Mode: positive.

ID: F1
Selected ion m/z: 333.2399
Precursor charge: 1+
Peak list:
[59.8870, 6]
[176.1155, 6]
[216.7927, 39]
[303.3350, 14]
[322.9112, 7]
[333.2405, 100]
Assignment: Ion formula C19H34NaO3+; adduct and structure open. This ion alone may not settle the call. RT 12.5 min.

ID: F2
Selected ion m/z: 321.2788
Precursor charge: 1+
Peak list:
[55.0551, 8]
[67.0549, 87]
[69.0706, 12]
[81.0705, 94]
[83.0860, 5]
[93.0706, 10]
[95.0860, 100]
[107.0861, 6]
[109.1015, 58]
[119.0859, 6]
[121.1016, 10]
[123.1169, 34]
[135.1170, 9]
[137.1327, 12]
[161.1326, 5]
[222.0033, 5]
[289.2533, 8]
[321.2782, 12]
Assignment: A weak lead: FA 20:2;O methyl ester, C21H38O3, [M+H-H2O]+. Estimated probability 0.84. RT 13.5 min.
Assigned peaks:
  321.2782 C21H37O2+ (precursor)
  289.2533 C20H33O+
  161.1326 C12H17+
  137.1327 C10H17+
  135.1170 C10H15+
  123.1169 C9H15+
  121.1016 C9H13+
  119.0859 C9H11+
  109.1015 C8H13+
  107.0861 C8H11+
  95.0860 C7H11+
  93.0706 C7H9+
  83.0860 C6H11+
  81.0705 C6H9+
  69.0706 C5H9+
  67.0549 C5H7+
  55.0551 C4H7+

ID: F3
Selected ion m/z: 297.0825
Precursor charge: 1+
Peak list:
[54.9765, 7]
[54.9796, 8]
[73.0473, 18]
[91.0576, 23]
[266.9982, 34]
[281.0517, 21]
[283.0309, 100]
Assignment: Reads as iron adduct ion (FeC10H25O4S+). Estimated probability 0.68. RT 15.1 min.

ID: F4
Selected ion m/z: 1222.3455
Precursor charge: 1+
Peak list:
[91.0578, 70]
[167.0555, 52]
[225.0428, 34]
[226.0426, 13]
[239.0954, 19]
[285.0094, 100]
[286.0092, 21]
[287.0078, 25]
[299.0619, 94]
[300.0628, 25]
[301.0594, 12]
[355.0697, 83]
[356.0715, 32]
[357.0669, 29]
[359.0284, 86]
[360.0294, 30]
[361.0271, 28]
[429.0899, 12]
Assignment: Likely siloxane background ion. Estimated probability 0.95. RT 12.5 min.

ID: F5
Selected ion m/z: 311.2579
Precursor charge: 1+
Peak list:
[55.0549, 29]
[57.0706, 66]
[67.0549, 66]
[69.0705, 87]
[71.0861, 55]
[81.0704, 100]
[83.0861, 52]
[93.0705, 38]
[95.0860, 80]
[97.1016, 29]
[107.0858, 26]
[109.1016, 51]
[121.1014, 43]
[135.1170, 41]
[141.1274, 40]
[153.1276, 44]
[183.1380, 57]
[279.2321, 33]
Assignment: Probably FA 18:2;O methyl ester, C19H34O3, as [M+H]+. Estimated probability 0.75. RT 12.5 min.
Assigned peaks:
  279.2321 C18H31O2+
  183.1380 C11H19O2+
  153.1276 C10H17O+
  141.1274 C9H17O+
  135.1170 C10H15+
  121.1014 C9H13+
  109.1016 C8H13+
  107.0858 C8H11+
  97.1016 C7H13+
  95.0860 C7H11+
  93.0705 C7H9+
  83.0861 C6H11+
  81.0704 C6H9+
  71.0861 C5H11+
  69.0705 C5H9+
  67.0549 C5H7+
  57.0706 C4H9+
  55.0549 C4H7+

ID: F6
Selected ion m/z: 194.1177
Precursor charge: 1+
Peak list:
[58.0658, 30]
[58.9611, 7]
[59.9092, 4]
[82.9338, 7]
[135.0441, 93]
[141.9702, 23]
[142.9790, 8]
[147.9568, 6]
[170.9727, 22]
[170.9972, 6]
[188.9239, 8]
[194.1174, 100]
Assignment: [M]+ of C11H16NO2; best candidate, uncertain: (4-carboxyphenyl)methyl-trimethylazanium, C[N+](C)(C)Cc1ccc(C(=O)O)cc1. This scan alone may not settle the call. Estimated probability 0.53. RT 15.8 min.
Candidates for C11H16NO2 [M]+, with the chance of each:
  (4-carboxyphenyl)methyl-trimethylazanium, C[N+](C)(C)Cc1ccc(C(=O)O)cc1: 53%
  (3-carboxyphenyl)methyl-trimethylazanium, C[N+](C)(C)Cc1cccc(C(=O)O)c1: 6%
  something else: 41%
Assigned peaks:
  194.1174 C11H16NO2+ (precursor)
  135.0441 C8H7O2+
  58.0658 C3H8N+

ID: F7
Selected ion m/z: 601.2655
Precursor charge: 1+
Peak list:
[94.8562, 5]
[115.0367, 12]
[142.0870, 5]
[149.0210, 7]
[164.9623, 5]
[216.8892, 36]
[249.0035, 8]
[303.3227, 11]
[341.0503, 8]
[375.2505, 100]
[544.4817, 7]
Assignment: Probably SQMG 18:3, C27H46O11S, as [M+Na]+. Estimated probability 0.72. RT 15.2 min.
Assigned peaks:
  375.2505 C21H36NaO4+
  149.0210 C6H6NaO3+
  115.0367 C3H8NaO3+

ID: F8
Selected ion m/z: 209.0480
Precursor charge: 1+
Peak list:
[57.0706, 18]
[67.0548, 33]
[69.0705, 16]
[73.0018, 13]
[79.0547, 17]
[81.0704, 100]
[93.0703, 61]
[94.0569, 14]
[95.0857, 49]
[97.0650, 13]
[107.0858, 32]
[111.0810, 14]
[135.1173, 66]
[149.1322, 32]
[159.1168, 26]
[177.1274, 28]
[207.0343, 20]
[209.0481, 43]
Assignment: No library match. No confident formula. Fragments with one fitting formula: 111.0810 C7H11O+, 97.0650 C6H9O+, 93.0703 C7H9+, 81.0704 C6H9+, 79.0547 C6H7+, 69.0705 C5H9+, 67.0548 C5H7+. RT 13.0 min.

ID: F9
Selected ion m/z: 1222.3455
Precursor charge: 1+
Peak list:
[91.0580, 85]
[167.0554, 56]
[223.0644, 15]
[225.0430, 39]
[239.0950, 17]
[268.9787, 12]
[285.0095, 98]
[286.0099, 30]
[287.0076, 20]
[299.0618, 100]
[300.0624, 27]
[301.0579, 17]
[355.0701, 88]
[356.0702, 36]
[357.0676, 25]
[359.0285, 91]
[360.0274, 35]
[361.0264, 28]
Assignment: Likely siloxane background ion. Estimated probability 0.95. RT 15.1 min.

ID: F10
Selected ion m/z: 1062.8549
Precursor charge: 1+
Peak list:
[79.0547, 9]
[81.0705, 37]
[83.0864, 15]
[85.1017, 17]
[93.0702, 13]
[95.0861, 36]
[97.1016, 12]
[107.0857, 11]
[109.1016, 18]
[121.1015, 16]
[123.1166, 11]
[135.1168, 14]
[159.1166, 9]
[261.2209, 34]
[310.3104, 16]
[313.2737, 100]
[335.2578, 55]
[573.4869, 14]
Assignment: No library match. No confident formula. Fragments with one fitting formula: 135.1168 C10H15+, 121.1015 C9H13+, 109.1016 C8H13+, 107.0857 C8H11+, 97.1016 C7H13+, 95.0861 C7H11+, 93.0702 C7H9+, 85.1017 C6H13+, 81.0705 C6H9+, 79.0547 C6H7+. RT 13.1 min.

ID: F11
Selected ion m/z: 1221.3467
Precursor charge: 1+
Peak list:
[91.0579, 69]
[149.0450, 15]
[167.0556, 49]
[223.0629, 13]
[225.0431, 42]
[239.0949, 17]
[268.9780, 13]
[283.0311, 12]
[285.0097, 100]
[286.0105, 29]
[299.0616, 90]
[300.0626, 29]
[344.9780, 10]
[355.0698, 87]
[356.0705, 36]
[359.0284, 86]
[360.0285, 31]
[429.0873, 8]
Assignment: Likely siloxane background ion. Estimated probability 0.95. RT 14.2 min.

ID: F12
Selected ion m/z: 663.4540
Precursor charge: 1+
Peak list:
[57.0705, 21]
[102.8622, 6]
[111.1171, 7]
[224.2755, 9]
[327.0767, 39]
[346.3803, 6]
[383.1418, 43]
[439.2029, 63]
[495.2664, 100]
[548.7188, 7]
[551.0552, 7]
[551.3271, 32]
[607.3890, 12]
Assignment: Likely Tris(2,4-di-tert-butylphenyl)phosphate, CC(C)(C)c1ccc(OP(=O)(Oc2ccc(C(C)(C)C)cc2C(C)(C)C)Oc2ccc(C(C)(C)C)cc2C(C)(C)C)c(C(C)(C)C)c1 or a close isomer (C42H63O4P, [M+H]+). Estimated probability 0.78. RT 12.9 min.
Candidates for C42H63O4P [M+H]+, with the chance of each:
  Tris(2,4-di-tert-butylphenyl)phosphate, CC(C)(C)c1ccc(OP(=O)(Oc2ccc(C(C)(C)C)cc2C(C)(C)C)Oc2ccc(C(C)(C)C)cc2C(C)(C)C)c(C(C)(C)C)c1: 30%
  tris(3,5-ditert-butylphenyl) phosphate, CC(C)(C)c1cc(OP(=O)(Oc2cc(C(C)(C)C)cc(C(C)(C)C)c2)Oc2cc(C(C)(C)C)cc(C(C)(C)C)c2)cc(C(C)(C)C)c1: 5%
  tris[2-(2,4,4-trimethylpentan-2-yl)phenyl] phosphate, CC(C)(C)CC(C)(C)c1ccccc1OP(=O)(Oc1ccccc1C(C)(C)CC(C)(C)C)Oc1ccccc1C(C)(C)CC(C)(C)C: 5%
  something else: 60%
Assigned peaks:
  495.2664 C30H40O4P+
  383.1418 C22H24O4P+
  111.1171 C8H15+
  57.0705 C4H9+

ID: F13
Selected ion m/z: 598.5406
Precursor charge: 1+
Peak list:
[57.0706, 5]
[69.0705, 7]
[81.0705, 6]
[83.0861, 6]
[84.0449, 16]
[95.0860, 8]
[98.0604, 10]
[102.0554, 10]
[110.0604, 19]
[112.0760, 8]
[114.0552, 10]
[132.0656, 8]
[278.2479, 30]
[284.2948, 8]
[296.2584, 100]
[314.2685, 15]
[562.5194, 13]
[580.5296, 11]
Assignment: A weak lead: Cer 36:1;O4, C36H71NO5, [M+H]+. Estimated probability 0.82. RT 13.1 min.
Assigned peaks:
  562.5194 C36H68NO3+
  296.2584 C18H34NO2+
  284.2948 C18H38NO+
  278.2479 C18H32NO+
  132.0656 C5H10NO3+
  114.0552 C5H8NO2+
  112.0760 C6H10NO+
  110.0604 C6H8NO+
  102.0554 C4H8NO2+
  98.0604 C5H8NO+
  95.0860 C7H11+
  84.0449 C4H6NO+
  83.0861 C6H11+
  81.0705 C6H9+
  69.0705 C5H9+
  57.0706 C4H9+

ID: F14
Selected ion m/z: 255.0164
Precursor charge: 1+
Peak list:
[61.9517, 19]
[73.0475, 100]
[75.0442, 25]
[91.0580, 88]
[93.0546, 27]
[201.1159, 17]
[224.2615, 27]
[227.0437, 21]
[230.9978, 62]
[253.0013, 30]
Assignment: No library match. No confident formula. Fragments with one fitting formula: 93.0546 C3H9O3+, 75.0442 C3H7O2+. RT 17.5 min.

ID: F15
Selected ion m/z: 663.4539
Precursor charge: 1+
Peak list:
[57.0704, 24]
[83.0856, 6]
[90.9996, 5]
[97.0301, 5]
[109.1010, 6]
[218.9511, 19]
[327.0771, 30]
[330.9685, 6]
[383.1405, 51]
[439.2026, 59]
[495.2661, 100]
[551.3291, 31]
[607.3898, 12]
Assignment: Likely Tris(2,4-di-tert-butylphenyl)phosphate, CC(C)(C)c1ccc(OP(=O)(Oc2ccc(C(C)(C)C)cc2C(C)(C)C)Oc2ccc(C(C)(C)C)cc2C(C)(C)C)c(C(C)(C)C)c1 or a close isomer (C42H63O4P, [M+H]+). Estimated probability 0.78. RT 12.4 min.
Candidates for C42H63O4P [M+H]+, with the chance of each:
  Tris(2,4-di-tert-butylphenyl)phosphate, CC(C)(C)c1ccc(OP(=O)(Oc2ccc(C(C)(C)C)cc2C(C)(C)C)Oc2ccc(C(C)(C)C)cc2C(C)(C)C)c(C(C)(C)C)c1: 30%
  tris(3,5-ditert-butylphenyl) phosphate, CC(C)(C)c1cc(OP(=O)(Oc2cc(C(C)(C)C)cc(C(C)(C)C)c2)Oc2cc(C(C)(C)C)cc(C(C)(C)C)c2)cc(C(C)(C)C)c1: 5%
  tris[2-(2,4,4-trimethylpentan-2-yl)phenyl] phosphate, CC(C)(C)CC(C)(C)c1ccccc1OP(=O)(Oc1ccccc1C(C)(C)CC(C)(C)C)Oc1ccccc1C(C)(C)CC(C)(C)C: 5%
  something else: 60%
Assigned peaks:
  551.3291 C34H48O4P+
  495.2661 C30H40O4P+
  383.1405 C22H24O4P+
  109.1010 C8H13+
  83.0856 C6H11+
  57.0704 C4H9+

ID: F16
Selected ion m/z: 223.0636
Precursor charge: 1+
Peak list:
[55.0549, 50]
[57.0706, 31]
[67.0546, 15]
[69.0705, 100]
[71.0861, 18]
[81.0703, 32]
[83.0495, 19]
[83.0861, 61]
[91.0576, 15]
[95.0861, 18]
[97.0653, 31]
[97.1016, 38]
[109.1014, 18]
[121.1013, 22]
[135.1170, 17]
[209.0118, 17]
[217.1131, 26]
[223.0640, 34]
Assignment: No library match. No confident formula. Fragments with one fitting formula: 97.1016 C7H13+, 97.0653 C6H9O+, 95.0861 C7H11+, 83.0861 C6H11+, 83.0495 C5H7O+, 81.0703 C6H9+, 71.0861 C5H11+, 69.0705 C5H9+, 67.0546 C5H7+, 55.0549 C4H7+. RT 12.5 min.

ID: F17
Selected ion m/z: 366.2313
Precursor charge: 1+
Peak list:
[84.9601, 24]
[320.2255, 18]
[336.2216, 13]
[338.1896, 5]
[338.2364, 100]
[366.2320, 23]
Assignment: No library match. Tentative formulas, best first: C17H36NO5S+ 0.28. Neutral losses: CO to 338.2364, CH2O to 336.2216, CH2O2 to 320.2255. RT 12.6 min.

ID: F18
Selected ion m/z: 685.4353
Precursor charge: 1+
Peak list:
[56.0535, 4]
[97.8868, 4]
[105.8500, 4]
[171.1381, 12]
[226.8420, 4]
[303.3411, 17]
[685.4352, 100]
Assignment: Tentative composition C42H63NaO4P+. This ion alone may not settle the call. RT 12.6 min.

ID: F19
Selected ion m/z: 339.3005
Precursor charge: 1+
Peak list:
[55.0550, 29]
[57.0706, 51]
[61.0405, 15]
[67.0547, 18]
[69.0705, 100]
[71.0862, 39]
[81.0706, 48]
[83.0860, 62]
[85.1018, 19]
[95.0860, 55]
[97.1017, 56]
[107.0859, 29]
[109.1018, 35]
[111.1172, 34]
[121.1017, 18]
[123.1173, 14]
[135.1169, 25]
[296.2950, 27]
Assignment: Tentative composition C20H39N2O2+. Estimated probability 0.63. RT 12.4 min.
Assigned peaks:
  296.2950 C19H38NO+
  135.1169 C10H15+
  123.1173 C9H15+
  121.1017 C9H13+
  111.1172 C8H15+
  109.1018 C8H13+
  107.0859 C8H11+
  97.1017 C7H13+
  95.0860 C7H11+
  85.1018 C6H13+
  83.0860 C6H11+
  81.0706 C6H9+
  71.0862 C5H11+
  69.0705 C5H9+
  67.0547 C5H7+
  57.0706 C4H9+
  55.0550 C4H7+

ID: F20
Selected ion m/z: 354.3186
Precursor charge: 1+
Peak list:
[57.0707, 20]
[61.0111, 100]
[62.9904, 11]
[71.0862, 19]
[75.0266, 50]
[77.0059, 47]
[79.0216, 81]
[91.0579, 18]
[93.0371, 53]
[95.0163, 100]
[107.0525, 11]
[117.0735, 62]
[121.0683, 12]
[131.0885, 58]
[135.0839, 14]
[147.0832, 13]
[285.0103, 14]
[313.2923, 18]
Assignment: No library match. No confident formula. Fragments with one fitting formula: 71.0862 C5H11+. RT 13.4 min.

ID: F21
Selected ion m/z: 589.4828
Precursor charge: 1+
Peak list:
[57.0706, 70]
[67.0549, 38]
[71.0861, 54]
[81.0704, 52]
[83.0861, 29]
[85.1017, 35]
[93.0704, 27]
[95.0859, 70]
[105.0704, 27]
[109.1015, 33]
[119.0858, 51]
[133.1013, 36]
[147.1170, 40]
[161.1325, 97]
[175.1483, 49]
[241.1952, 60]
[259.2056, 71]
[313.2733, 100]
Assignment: Ion formula C37H65O5+; adduct and structure open. Estimated probability 0.99. RT 14.0 min.
Assigned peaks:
  259.2056 C18H27O+
  241.1952 C18H25+
  175.1483 C13H19+
  161.1325 C12H17+
  147.1170 C11H15+
  133.1013 C10H13+
  119.0858 C9H11+
  109.1015 C8H13+
  105.0704 C8H9+
  95.0859 C7H11+
  93.0704 C7H9+
  85.1017 C6H13+
  83.0861 C6H11+
  81.0704 C6H9+
  71.0861 C5H11+
  67.0549 C5H7+
  57.0706 C4H9+

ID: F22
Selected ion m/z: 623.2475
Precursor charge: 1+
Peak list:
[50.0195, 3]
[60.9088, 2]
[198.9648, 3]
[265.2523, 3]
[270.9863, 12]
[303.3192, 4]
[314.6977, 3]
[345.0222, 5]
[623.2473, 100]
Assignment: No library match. Tentative formulas, best first: C27H44O14P+ 0.11. RT 15.2 min.

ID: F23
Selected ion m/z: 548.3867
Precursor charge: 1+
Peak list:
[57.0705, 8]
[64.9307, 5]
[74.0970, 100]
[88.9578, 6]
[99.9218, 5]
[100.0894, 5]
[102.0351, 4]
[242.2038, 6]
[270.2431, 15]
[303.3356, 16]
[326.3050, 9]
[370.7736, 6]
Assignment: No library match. No confident formula. Fragments with one fitting formula: 74.0970 C4H12N+, 57.0705 C4H9+. RT 14.7 min.

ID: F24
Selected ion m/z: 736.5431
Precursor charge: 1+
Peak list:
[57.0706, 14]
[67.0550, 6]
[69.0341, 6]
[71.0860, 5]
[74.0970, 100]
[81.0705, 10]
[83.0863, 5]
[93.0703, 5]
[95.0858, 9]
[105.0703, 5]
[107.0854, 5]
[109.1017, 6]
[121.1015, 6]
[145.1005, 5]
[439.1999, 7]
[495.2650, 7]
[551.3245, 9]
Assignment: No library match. No confident formula. Fragments with one fitting formula: 121.1015 C9H13+, 109.1017 C8H13+, 107.0854 C8H11+, 95.0858 C7H11+, 81.0705 C6H9+, 74.0970 C4H12N+, 69.0341 C4H5O+. RT 13.1 min.

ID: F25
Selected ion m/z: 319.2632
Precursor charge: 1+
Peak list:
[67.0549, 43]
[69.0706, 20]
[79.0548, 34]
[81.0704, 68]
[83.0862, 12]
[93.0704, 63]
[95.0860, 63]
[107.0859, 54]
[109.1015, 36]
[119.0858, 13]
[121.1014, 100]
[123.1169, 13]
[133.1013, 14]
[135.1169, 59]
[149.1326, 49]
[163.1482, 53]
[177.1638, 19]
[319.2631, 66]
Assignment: A weak lead: FA 20:3;O methyl ester, C21H36O3, [M+H-H2O]+. Estimated probability 0.72. RT 13.1 min.
Assigned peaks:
  319.2631 C21H35O2+ (precursor)
  177.1638 C13H21+
  163.1482 C12H19+
  149.1326 C11H17+
  135.1169 C10H15+
  133.1013 C10H13+
  123.1169 C9H15+
  121.1014 C9H13+
  119.0858 C9H11+
  109.1015 C8H13+
  107.0859 C8H11+
  95.0860 C7H11+
  93.0704 C7H9+
  83.0862 C6H11+
  81.0704 C6H9+
  79.0548 C6H7+
  69.0706 C5H9+
  67.0549 C5H7+

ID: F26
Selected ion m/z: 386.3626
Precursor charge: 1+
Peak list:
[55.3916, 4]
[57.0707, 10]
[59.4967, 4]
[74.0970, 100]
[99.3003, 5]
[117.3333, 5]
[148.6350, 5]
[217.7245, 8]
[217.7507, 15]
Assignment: Ion formula C23H48NO3+; adduct and structure open. Estimated probability 0.96. RT 12.7 min.
Candidates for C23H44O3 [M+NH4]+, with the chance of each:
  14-oxotetradecyl nonanoate, CCCCCCCCC(=O)OCCCCCCCCCCCCCC=O: 6%
  heptadecyl 5-hydroxy-2-methylpent-2-enoate, CCCCCCCCCCCCCCCCCOC(=O)C(C)=CCCO: 4%
  something else: 90%
Assigned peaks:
  74.0970 C4H12N+
  57.0707 C4H9+

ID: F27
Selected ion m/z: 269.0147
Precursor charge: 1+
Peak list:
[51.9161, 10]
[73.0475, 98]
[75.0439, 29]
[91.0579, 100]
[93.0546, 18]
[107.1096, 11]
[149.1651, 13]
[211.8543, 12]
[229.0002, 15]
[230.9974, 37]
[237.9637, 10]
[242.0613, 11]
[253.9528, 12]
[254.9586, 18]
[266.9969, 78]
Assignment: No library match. No confident formula. RT 17.2 min.

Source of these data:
Source: Oscillatoria acuminata PCC 6304
MS platform: Q Exactive HF
Method: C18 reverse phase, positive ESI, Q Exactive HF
Material: cell pellet
Extract: methanol-water (4:1)
Data set: Native metabolomics cyanobacteria protease screen
Keywords: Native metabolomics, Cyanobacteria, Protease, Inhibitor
